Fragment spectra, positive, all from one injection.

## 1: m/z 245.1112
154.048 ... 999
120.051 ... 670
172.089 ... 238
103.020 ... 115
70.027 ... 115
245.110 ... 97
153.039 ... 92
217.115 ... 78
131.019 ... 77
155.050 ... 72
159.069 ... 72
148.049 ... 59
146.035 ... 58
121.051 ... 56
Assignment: Losses from the precursor: C3H9NO2 to 154.048. Small ions: 121.051 C5H5N4+. Retention 2.9 min.

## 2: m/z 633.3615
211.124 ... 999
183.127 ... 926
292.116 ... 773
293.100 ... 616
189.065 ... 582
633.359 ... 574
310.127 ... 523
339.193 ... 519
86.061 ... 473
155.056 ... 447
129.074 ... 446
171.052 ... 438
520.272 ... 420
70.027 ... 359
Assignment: No annotation. Retention 2.9 min.

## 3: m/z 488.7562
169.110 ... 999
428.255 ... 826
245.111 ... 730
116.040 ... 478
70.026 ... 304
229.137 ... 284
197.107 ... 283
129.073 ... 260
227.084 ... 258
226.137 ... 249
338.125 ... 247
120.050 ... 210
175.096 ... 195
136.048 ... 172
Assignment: No confident match or formula. Retention 2.9 min.

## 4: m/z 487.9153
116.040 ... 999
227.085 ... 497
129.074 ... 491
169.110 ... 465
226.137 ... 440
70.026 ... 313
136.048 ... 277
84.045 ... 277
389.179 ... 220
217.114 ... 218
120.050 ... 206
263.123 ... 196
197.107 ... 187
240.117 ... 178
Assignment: Small ions: 84.045 C4H6NO+. Retention 3.0 min.

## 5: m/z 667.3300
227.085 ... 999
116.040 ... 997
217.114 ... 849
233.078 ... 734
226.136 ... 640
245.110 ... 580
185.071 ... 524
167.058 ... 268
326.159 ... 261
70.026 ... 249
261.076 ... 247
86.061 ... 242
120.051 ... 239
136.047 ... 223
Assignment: Small ions: 86.061 C4H8NO+. Retention 3.1 min.

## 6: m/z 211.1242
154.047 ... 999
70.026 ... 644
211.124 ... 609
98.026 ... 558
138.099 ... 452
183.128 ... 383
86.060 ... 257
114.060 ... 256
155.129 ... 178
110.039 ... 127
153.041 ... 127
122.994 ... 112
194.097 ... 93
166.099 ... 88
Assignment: Not annotated. Retention 3.3 min.

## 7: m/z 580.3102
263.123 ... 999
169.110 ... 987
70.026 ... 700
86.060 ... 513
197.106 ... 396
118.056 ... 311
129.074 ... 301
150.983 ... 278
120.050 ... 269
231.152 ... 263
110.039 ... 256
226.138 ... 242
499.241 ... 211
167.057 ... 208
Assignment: Small ions: 167.057 C6H7N4O2+, 86.060 C4H8NO+. Retention 3.8 min.

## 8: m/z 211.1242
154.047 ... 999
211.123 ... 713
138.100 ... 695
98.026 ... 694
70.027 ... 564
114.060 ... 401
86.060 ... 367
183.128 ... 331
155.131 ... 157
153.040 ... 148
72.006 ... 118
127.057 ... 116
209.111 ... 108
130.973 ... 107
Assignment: Losses from the precursor: CO to 183.128. Retention 3.9 min.

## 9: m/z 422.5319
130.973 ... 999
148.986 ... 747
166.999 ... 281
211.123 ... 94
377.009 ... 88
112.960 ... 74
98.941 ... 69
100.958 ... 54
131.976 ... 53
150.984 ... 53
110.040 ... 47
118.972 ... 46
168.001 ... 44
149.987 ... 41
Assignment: Reads as inorganic or metal-containing ion. Retention 4.0 min.

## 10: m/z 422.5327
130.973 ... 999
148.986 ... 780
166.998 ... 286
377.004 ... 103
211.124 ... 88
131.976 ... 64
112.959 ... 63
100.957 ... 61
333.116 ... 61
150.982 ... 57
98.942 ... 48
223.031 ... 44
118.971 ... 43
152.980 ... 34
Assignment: Reads as inorganic or metal-containing ion. Retention 4.0 min.

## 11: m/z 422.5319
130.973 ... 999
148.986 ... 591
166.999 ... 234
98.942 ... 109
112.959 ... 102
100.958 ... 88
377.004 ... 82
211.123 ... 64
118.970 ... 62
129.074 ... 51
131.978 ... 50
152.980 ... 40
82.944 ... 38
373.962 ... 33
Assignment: Reads as inorganic or metal-containing ion. Retention 4.0 min.

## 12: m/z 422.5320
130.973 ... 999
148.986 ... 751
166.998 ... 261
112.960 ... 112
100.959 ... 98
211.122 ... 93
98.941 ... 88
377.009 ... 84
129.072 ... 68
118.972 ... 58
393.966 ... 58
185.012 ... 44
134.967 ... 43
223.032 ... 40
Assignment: Reads as inorganic or metal-containing ion. Retention 4.0 min.

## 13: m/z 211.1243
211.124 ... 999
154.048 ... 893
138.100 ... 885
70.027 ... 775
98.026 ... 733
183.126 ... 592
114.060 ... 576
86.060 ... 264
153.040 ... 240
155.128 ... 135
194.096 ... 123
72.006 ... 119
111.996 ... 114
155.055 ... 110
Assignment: No annotation. Retention 4.5 min.

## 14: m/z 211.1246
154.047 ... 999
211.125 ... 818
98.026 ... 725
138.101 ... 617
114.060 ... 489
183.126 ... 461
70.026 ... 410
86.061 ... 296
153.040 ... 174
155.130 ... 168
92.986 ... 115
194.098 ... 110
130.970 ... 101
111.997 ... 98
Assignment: Losses from the precursor: NH3 to 194.098. Retention 4.6 min.

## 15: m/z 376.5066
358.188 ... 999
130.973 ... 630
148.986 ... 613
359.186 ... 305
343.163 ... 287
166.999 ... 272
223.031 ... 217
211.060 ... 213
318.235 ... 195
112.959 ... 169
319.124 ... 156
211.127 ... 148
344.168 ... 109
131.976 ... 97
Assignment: Reads as inorganic or metal-containing ion. A better scan would help confirm this. Retention 4.6 min.

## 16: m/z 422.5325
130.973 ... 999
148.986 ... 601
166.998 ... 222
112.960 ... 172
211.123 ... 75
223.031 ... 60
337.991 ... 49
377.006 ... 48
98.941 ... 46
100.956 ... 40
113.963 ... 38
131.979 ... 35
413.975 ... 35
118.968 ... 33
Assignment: Reads as inorganic or metal-containing ion. Retention 4.6 min.

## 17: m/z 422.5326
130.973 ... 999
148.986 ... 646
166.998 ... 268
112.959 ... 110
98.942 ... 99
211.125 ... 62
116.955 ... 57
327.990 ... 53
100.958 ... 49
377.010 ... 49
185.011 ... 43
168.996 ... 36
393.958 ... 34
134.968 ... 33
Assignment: Reads as inorganic or metal-containing ion. Retention 4.6 min.

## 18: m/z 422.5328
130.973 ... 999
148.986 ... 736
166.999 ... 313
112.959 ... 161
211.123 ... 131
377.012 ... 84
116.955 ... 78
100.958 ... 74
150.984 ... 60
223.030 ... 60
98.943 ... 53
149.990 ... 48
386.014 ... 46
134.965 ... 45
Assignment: Reads as inorganic or metal-containing ion. Retention 4.7 min.

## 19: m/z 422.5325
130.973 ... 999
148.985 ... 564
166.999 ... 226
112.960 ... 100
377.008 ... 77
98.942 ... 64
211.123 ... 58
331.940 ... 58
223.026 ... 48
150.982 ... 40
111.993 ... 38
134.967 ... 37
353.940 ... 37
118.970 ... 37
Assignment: Reads as inorganic or metal-containing ion. Retention 4.7 min.

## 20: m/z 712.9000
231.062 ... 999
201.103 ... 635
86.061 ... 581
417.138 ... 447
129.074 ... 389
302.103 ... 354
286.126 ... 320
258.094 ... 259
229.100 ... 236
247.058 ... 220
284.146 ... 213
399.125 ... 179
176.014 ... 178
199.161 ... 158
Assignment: Small ions: 86.061 C4H8NO+. Retention 4.7 min.

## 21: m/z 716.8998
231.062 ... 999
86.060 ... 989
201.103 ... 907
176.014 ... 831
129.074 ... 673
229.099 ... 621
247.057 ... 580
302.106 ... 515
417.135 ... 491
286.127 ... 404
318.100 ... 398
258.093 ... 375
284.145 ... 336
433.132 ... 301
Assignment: Small ions: 86.060 C4H8NO+. Retention 4.8 min.

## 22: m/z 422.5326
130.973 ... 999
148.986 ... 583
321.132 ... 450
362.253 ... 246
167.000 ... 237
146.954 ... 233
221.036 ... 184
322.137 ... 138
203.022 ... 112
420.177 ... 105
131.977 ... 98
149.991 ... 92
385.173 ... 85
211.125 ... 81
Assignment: Reads as inorganic or metal-containing ion. A better scan would help confirm this. Retention 5.2 min.

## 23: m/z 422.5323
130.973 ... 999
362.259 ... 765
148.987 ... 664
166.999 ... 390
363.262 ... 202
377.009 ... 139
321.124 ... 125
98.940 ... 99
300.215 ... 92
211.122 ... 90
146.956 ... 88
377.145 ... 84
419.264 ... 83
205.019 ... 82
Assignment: Reads as inorganic or metal-containing ion. A better scan would help confirm this. Retention 5.3 min.

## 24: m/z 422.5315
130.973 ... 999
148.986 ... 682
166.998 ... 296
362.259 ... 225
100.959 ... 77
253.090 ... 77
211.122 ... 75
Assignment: Reads as inorganic or metal-containing ion. Retention 5.4 min.

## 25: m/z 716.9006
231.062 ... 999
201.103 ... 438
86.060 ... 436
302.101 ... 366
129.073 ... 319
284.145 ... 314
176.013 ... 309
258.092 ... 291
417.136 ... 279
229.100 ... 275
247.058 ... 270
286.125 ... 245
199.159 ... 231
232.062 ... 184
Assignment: Small ions: 86.060 C4H8NO+. Retention 5.4 min.

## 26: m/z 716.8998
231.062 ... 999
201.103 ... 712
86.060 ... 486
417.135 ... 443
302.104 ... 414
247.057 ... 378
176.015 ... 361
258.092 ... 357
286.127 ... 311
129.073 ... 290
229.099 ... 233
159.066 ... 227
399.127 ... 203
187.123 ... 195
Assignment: Small ions: 159.066 C8H7N4+, 86.060 C4H8NO+. Retention 5.4 min.

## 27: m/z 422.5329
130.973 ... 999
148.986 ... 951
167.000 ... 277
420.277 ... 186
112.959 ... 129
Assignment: Reads as inorganic or metal-containing ion. Retention 5.4 min.

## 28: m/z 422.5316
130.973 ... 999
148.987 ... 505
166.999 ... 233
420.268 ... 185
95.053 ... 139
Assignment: Reads as inorganic or metal-containing ion. Retention 5.5 min.

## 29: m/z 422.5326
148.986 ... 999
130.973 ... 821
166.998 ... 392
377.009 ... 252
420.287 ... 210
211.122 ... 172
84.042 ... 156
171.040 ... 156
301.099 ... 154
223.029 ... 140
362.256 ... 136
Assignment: Reads as inorganic or metal-containing ion. Retention 5.5 min.

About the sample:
Species named by the depositors: Skin microbe isolates
Instrument: impact HD
Run details: setting: human skin isolate; medium: TSB; material: culture extract of skin isolate; extract: SPE HLB, 100% MeOH elution
Dataset: Human Skin Microbiome Isolates
Keywords: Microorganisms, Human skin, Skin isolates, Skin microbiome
